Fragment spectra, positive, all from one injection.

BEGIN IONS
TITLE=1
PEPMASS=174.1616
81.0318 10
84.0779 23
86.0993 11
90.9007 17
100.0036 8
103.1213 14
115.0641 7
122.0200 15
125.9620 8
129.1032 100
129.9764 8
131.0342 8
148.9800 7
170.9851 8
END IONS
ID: Best ion formula, uncertain: C8H20N3O+. This scan alone may not settle the call. Estimated probability 0.68. Elutes at 2.9 min.
Peaks: m/z 129.1032 C6H13N2O+ (C2H7N lost)

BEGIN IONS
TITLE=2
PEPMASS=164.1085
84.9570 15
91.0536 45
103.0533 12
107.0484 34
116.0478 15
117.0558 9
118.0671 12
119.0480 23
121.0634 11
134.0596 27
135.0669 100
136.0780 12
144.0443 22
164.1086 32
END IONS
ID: Losses from the precursor: C2H4 to 136.0780, C2H6O to 118.0671. Elutes at 3.0 min.

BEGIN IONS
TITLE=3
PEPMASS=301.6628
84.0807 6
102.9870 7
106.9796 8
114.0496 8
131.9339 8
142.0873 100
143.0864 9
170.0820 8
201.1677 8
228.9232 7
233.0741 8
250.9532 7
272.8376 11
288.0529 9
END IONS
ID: Small ions: 84.0807 C5H10N+. Elutes at 3.6 min.

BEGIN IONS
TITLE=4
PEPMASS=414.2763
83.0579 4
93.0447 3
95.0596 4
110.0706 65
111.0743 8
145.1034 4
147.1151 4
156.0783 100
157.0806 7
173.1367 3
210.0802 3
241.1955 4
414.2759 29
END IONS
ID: C24H36N3O3+; most likely C24H35N3O3 as [M+H]+. No structure assigned. Class: Carboxylic acids and derivatives. Estimated probability 0.78. Elutes at 3.7 min.
Peaks: m/z 95.0596 C5H7N2+; m/z 110.0706 C5H8N3+; m/z 145.1034 C11H13+; m/z 147.1151 C6H15N2O2+; m/z 156.0783 C6H10N3O2+; m/z 241.1955 C18H25+ (C6H11N3O3 lost); m/z 414.2759 C24H36N3O3+ (precursor)

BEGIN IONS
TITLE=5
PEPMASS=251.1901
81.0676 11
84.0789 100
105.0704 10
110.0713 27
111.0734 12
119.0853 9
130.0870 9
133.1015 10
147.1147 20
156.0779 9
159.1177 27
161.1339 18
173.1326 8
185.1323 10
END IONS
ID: Unassigned. Elutes at 3.7 min.

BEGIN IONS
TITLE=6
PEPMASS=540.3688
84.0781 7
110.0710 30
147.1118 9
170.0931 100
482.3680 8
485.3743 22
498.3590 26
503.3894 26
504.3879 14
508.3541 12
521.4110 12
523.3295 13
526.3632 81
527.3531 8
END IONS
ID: Losses from the precursor: C2H2O to 498.3590. Elutes at 3.9 min.

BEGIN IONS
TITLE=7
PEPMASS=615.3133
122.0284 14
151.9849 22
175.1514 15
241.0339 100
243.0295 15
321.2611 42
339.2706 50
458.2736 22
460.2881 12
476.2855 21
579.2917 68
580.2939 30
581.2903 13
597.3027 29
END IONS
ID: C30H51N2O7S2+; most likely C30H50N2O7S2 as [M+H]+. No structure assigned. Class: Steroids and steroid derivatives. This scan alone may not settle the call. Estimated probability 0.85. Elutes at 4.0 min.
Peaks: m/z 122.0284 C3H8NO2S+; m/z 175.1514 C10H23S+; m/z 458.2736 C27H40NO3S+ (C3H11NO4S lost); m/z 579.2917 C30H47N2O5S2+ (2 H2O lost); m/z 597.3027 C30H49N2O6S2+ (H2O lost)
Candidates for C30H50N2O7S2 [M+H]+, with the chance of each: CC(CCC(=O)NC(CSSCC(N)C(=O)O)C(=O)O)C1CCC2C3CCC4CC(O)CCC4(C)C3CC(O)C12C (in silico) (19%); none of these (81%)

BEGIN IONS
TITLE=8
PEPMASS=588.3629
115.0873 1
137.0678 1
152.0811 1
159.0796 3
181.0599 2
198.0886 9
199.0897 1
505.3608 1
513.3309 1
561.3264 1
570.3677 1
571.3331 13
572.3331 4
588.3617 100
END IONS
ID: C30H51N3NaO7+; most likely C30H51N3O7 as [M+Na]+. No structure assigned. Class: Steroids and steroid derivatives. Estimated probability 0.92. Elutes at 4.0 min.
Peaks: m/z 115.0873 C5H11N2O+; m/z 152.0811 C5H11N3NaO+; m/z 159.0796 C9H12NaO+; m/z 181.0599 C6H10N2NaO3+; m/z 505.3608 C27H50N2NaO5+ (C3HNO2 lost); m/z 513.3309 C28H46N2NaO5+ (C2H5NO2 lost); m/z 572.3331 C29H47N3NaO7+ (CH4 lost); m/z 588.3617 C30H51N3NaO7+ (precursor)

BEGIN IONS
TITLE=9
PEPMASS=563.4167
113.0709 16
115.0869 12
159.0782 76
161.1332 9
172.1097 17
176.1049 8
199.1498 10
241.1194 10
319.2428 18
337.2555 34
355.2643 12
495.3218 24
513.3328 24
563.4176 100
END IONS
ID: C31H55N4O5+; most likely C31H54N4O5 as [M+H]+. No structure assigned. Class: Steroids and steroid derivatives. This scan alone may not settle the call. Estimated probability 0.87. Elutes at 4.1 min.
Peaks: m/z 113.0709 C5H9N2O+; m/z 115.0869 C5H11N2O+; m/z 159.0782 C6H11N2O3+; m/z 161.1332 C12H17+; m/z 172.1097 C7H14N3O2+; m/z 176.1049 C6H14N3O3+; m/z 199.1498 C15H19+; m/z 241.1194 C11H17N2O4+; m/z 319.2428 C19H31N2O2+; m/z 563.4176 C31H55N4O5+ (precursor)
Candidates for C31H54N4O5 [M+H]+, with the chance of each: CC(CCC(=O)NC(CCCCNC(=N)N)C(=O)O)C1CCC2C3CC(O)C4CC(O)CCC4(C)C3CCC12C (in silico) (6%); CC(CCC(=O)NC(CCCCNC(=N)N)C(=O)O)C1CCC2C3C(O)CC4CC(O)CCC4(C)C3CCC12C (in silico) (5%); COC(=O)C(CCCNC(=N)N)NC(=O)CCC(C)C1CCC2C3C(O)CC4CC(O)CCC4(C)C3CCC12C (in silico) (3%); none of these (86%)

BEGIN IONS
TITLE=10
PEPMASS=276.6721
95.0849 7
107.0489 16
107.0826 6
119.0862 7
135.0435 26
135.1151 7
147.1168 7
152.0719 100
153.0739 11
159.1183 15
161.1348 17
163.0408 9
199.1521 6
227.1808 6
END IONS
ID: No confident match or formula. Elutes at 4.4 min.

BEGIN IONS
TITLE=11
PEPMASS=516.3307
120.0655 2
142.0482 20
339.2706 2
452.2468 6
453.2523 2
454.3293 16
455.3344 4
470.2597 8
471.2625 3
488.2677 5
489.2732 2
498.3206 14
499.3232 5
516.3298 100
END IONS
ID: Likely Thr-UDCA, CC(O)C(NC(=O)CCC(C)C1CCC2C3C(O)CC4CC(O)CCC4(C)C3CCC12C)C(=O)O or a close isomer (C28H47NO6, [M+Na]+). Elutes at 4.5 min.

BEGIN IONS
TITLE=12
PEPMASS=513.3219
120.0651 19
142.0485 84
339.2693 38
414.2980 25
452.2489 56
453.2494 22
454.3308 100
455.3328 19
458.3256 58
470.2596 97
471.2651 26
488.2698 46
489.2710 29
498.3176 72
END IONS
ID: Small ions: 120.0651 C4H10NO3+. Elutes at 4.5 min.

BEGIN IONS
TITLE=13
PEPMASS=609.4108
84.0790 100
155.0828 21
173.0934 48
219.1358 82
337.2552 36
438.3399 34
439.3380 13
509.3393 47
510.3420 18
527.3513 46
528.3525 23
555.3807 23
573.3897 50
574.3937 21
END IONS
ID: C33H57N2O8+; most likely C33H56N2O8 as [M+H]+. No structure assigned. Class: Steroids and steroid derivatives. Estimated probability 0.93. Elutes at 4.8 min.
Peaks: m/z 155.0828 C7H11N2O2+; m/z 173.0934 C7H13N2O3+; m/z 219.1358 C9H19N2O4+; m/z 439.3380 C21H47N2O7+ (C12H10O lost); m/z 509.3393 C31H45N2O4+ (C2H12O4 lost); m/z 527.3513 C31H47N2O5+ (C2H10O3 lost); m/z 528.3525 C28H50NO8+ (C5H7N lost); m/z 555.3807 C33H51N2O5+ (3 H2O lost); m/z 573.3897 C33H53N2O6+ (2 H2O lost)

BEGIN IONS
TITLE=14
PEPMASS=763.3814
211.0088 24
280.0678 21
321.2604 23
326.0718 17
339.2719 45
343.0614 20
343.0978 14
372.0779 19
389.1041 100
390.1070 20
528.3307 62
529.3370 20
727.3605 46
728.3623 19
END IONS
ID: Losses from the precursor: 2 H2O to 727.3605. Elutes at 4.9 min.

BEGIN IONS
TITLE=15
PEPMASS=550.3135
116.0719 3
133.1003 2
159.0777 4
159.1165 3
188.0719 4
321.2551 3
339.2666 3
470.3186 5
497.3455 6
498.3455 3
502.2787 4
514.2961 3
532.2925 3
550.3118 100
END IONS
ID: Losses from the precursor: 2 H2O to 514.2961. Small ions: 116.0719 C5H10NO2+. Elutes at 4.9 min.

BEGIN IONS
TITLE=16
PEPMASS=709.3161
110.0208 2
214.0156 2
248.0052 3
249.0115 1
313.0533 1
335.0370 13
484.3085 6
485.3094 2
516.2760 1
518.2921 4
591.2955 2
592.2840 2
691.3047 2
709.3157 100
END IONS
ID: Candidate ion formulas, none certain: C32H50N2NaO14+ (score 0.49, explains 93%); C41H45N2O9+ (score 0.20, explains 90%); C29H49N4O16+ (score 0.18, explains 93%). Losses from the precursor: H2O to 691.3047. Elutes at 5.0 min.

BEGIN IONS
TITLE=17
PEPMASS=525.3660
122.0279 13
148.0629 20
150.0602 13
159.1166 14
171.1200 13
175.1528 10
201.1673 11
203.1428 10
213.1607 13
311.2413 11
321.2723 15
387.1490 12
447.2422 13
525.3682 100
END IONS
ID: Best ion formula, uncertain: C30H50N2NaO4+. This ion alone may not settle the call. Estimated probability 0.86. Elutes at 5.1 min.
Peaks: m/z 311.2413 C22H31O+; m/z 525.3682 C30H50N2NaO4+ (precursor)

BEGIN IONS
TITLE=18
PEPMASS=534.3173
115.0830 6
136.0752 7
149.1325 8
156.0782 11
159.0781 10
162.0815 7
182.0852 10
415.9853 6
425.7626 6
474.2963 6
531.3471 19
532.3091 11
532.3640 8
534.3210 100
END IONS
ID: Losses from the precursor: C2H4O2 to 474.2963. Elutes at 5.1 min.

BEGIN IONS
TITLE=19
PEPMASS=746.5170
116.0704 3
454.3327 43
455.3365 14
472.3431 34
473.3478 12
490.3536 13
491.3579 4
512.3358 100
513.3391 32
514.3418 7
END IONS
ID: Candidate ion formulas, none certain: C41H73NNaO9+ (score 0.26, explains 100%); C50H68NO4+ (score 0.14, explains 95%); C43H73NO7P+ (score 0.09, explains 100%). Elutes at 5.2 min.

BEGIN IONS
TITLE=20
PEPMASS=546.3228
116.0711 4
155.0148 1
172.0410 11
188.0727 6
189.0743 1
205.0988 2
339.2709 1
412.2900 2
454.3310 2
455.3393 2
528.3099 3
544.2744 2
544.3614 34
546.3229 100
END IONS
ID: Ion formula C29H49NNaO5S+; adduct and structure open. Elutes at 5.2 min.

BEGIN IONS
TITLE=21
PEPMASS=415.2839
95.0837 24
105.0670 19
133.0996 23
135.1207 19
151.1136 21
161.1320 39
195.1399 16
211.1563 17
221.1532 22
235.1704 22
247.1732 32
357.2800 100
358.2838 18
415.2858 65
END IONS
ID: Best ion formula, uncertain: C24H40NaO4+. Estimated probability 0.84. Elutes at 5.4 min.
Peaks: m/z 151.1136 C10H15O+; m/z 195.1399 C12H19O2+; m/z 247.1732 C16H23O2+ (C8H17NaO2 lost); m/z 415.2858 C24H40NaO4+ (precursor)

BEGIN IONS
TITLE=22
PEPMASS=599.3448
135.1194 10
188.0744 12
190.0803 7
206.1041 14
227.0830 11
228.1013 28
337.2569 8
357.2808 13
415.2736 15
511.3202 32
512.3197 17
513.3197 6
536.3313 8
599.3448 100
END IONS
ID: Best ion formula, uncertain: C35H48N2NaO5+. This ion alone may not settle the call. Estimated probability 0.80. Elutes at 5.4 min.
Peaks: m/z 206.1041 C8H16NO5+; m/z 337.2569 C24H33O+; m/z 599.3448 C35H48N2NaO5+ (precursor)

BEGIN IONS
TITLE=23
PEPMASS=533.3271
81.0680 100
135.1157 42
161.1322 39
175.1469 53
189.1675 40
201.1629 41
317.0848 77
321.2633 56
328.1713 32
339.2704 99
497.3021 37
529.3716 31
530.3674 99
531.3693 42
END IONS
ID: Unknown. Elutes at 5.7 min.

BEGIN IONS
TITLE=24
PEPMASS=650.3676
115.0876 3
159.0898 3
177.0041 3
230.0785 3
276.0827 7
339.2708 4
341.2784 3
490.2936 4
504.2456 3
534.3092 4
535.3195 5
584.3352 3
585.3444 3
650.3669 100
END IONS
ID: Small ions: 115.0876 C5H11N2O+. Elutes at 5.8 min.

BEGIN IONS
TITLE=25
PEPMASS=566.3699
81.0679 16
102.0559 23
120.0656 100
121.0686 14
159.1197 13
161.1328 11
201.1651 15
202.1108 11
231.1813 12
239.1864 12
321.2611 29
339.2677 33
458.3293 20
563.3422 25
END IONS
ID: Small ions: 120.0656 C4H10NO3+, 102.0559 C4H8NO2+. Elutes at 5.8 min.

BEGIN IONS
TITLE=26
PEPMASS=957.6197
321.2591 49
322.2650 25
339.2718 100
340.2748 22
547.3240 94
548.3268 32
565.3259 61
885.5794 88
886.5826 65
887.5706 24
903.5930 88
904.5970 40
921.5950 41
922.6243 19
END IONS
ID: Losses from the precursor: 3 H2O to 903.5930. Elutes at 5.9 min.

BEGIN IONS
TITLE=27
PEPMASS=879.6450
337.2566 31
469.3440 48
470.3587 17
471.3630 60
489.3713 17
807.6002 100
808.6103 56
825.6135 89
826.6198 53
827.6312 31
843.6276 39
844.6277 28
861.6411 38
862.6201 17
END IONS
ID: Losses from the precursor: NH3 to 862.6201, H2O to 861.6411, 2 H2O to 843.6276, 3 H2O to 825.6135. Elutes at 5.9 min.

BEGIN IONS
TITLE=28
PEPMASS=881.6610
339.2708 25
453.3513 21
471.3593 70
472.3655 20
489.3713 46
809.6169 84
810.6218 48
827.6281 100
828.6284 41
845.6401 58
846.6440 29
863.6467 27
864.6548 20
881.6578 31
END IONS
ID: Losses from the precursor: 2 H2O to 845.6401, 3 H2O to 827.6281. Elutes at 5.9 min.

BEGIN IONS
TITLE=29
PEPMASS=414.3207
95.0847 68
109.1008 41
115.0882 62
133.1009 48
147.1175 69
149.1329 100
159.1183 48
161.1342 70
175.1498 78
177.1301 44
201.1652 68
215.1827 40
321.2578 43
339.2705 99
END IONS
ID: Small ions: 161.1342 C12H17+, 159.1183 C12H15+, 115.0882 C5H11N2O+. Elutes at 6.0 min.

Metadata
Mass spectrometer: maXis
Run type: standard
Material: synthetic conjugated bile acid mixture (bile acids CA, CDCA, DCA, HDCA, UDCA, muricholic acids with amino acids)
Method: maXis Q-ToF LC-MS/MS
Study: Synthetic Conjugated Bile Acid Mixtures qtof
